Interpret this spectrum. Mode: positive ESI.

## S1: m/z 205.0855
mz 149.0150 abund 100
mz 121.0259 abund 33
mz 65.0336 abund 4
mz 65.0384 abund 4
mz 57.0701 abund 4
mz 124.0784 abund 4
Composition C12H13O3+; not identified further. This scan alone may not settle the call. Some main peaks are unassigned, so the spectrum may be mixed. Eluted at 5 s.

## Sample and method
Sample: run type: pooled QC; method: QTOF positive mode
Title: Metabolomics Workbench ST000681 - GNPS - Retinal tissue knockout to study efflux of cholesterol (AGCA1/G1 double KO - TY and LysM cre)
